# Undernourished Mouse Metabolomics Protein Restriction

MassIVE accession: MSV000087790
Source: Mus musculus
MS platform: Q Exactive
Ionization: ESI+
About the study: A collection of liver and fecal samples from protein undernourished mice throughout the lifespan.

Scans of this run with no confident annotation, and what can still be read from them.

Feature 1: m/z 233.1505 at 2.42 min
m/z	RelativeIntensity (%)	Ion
56.0499	18	C3H6N+
74.0602	100	C3H8NO+
86.0967	26	C5H12N+
132.1023	17	C6H14NO2+
187.0499	6
187.1447	9	C9H19N2O2+ loss of CH2O2
215.1392	6	C10H19N2O3+ loss of H2O
233.1502	20	C10H21N2O4+ precursor
-> Ion C10H21N2O4+, likely [M+H]+ of C10H20N2O4; structure open. Class: Carboxylic acids and derivatives.
Ranked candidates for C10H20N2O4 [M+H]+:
  Threonylleucine, CC(C)CC(NC(=O)C(N)C(C)O)C(=O)O (0.30)
  Thr-Ile, CCC(C)C(NC(=O)C(N)C(C)O)C(=O)O (0.10)
  other (0.60)

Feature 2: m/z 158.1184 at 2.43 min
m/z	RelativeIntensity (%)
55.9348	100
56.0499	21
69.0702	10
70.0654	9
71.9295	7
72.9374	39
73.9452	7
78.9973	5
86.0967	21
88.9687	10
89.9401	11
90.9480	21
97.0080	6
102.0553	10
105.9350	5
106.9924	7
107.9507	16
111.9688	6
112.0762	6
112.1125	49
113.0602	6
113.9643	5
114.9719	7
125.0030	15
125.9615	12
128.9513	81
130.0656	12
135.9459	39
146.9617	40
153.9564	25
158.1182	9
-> Composition C8H16NO2+; not identified further. This scan alone may not settle the call. Some main peaks are unassigned, so the spectrum may be mixed.

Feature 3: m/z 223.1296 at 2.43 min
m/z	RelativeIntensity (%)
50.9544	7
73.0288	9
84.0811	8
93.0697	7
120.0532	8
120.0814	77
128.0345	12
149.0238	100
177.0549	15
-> Small ions: 84.0811 C5H10N+, 73.0288 C3H5O2+.

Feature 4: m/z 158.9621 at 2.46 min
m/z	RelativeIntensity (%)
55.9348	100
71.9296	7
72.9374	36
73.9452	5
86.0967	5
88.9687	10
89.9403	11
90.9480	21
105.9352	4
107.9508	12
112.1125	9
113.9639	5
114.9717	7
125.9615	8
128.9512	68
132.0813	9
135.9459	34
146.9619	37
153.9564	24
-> Likely inorganic or metal-containing ion.

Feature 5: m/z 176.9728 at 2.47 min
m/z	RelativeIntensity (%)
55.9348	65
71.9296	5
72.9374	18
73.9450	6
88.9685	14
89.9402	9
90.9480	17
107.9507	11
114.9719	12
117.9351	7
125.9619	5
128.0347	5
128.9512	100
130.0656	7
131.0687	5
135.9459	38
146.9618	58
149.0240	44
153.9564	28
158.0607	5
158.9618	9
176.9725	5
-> Likely inorganic or metal-containing ion.

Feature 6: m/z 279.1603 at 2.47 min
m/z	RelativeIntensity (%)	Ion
57.0703	7	C4H9+
67.0546	15	C5H7+
81.0701	14	C6H9+
95.0859	8	C7H11+
109.1014	4	C8H13+
120.0813	5
149.0239	100	C8H5O3+
173.0520	5
201.0470	21
219.0576	30
-> [M+H]+ of C16H22O4; probably Dibutyl phthalate, CCCCOC(=O)c1ccccc1C(=O)OCCCC or a near isomer. Class: Benzene and substituted derivatives.
Ranked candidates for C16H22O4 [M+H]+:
  Dibutyl phthalate, CCCCOC(=O)c1ccccc1C(=O)OCCCC (0.78)
  Diisobutyl phthalate, CC(C)COC(=O)c1ccccc1C(=O)OCC(C)C (0.06)
  other (0.16)

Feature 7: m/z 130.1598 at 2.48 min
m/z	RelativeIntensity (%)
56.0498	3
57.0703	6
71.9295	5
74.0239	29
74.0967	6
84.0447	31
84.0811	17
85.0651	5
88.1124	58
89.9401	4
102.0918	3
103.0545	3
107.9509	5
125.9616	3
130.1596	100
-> Ion formula probably C8H20N+.

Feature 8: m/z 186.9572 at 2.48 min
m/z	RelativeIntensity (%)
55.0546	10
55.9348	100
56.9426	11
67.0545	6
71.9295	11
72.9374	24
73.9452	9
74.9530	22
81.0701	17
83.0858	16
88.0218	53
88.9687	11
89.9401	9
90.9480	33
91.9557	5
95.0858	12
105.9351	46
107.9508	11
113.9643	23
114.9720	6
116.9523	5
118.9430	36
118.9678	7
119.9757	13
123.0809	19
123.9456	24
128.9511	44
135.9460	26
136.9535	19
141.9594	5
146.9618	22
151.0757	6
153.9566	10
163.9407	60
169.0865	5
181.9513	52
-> Likely inorganic or metal-containing ion.

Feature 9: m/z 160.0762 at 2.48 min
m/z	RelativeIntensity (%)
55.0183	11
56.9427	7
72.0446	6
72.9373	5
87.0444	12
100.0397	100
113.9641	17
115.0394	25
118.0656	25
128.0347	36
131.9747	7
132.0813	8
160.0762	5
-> Composition C10H10NO+; not identified further. Some main peaks are unassigned, so the spectrum may be mixed.

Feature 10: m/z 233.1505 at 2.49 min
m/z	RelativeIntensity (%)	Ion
56.0500	12	C3H6N+
74.0603	100	C3H8NO+
86.0967	18	C5H12N+
132.1023	17	C6H14NO2+
187.1447	12	C9H19N2O2+ loss of CH2O2
215.1395	7	C10H19N2O3+ loss of H2O
233.1507	17	C10H21N2O4+ precursor
-> Ion C10H21N2O4+, likely [M+H]+ of C10H20N2O4; structure open. Class: Carboxylic acids and derivatives.
Ranked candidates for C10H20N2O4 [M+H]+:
  Threonylleucine, CC(C)CC(NC(=O)C(N)C(C)O)C(=O)O (0.30)
  Thr-Ile, CCC(C)C(NC(=O)C(N)C(C)O)C(=O)O (0.10)
  other (0.60)

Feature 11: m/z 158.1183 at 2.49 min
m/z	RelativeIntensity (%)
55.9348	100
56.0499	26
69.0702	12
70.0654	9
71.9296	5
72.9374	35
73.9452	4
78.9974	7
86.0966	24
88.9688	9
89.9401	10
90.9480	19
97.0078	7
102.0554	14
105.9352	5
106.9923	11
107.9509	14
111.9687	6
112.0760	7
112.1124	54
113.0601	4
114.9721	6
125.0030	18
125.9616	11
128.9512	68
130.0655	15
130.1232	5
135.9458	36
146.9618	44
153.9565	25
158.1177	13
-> Composition C8H16NO2+; not identified further. This scan alone may not settle the call. Some main peaks are unassigned, so the spectrum may be mixed.

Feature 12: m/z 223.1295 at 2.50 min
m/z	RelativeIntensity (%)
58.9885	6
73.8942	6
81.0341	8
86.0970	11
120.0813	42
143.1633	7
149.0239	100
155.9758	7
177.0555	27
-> Small ions: 86.0970 C5H12N+.

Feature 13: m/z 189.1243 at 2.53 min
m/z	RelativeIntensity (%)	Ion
86.0967	100	C5H12N+
119.0690	8
132.1024	50	C6H14NO2+ loss of C2H3NO
143.1185	32	C7H15N2O+ loss of CH2O2
146.0607	4
147.0641	18
-> [M+H]+ of C8H16N2O3; a weak lead is Gly-Ile, CCC(C)C(NC(=O)CN)C(=O)O or something close to it. Class: Carboxylic acids and derivatives.
Ranked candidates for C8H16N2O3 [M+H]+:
  Gly-Leu, CC(C)CC(NC(=O)CN)C(=O)O (0.30)
  Gly-Ile, CCC(C)C(NC(=O)CN)C(=O)O (0.11)
  other (0.59)

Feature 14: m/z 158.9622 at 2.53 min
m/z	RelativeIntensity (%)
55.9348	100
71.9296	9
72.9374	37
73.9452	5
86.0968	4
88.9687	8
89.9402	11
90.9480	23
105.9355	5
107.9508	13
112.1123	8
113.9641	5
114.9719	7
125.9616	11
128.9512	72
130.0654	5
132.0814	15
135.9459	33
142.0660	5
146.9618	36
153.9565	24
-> Likely inorganic or metal-containing ion.

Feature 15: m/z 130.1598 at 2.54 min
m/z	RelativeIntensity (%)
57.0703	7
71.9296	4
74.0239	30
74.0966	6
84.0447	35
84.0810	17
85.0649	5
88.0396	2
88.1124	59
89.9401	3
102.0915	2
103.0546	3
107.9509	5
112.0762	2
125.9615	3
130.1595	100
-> Ion formula probably C8H20N+.

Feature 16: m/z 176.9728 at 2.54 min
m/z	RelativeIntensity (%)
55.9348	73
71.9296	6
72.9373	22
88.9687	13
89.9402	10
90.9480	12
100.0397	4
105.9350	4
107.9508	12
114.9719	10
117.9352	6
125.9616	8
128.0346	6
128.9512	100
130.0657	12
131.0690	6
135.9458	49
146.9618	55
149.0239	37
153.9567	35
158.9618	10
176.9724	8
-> Likely inorganic or metal-containing ion.
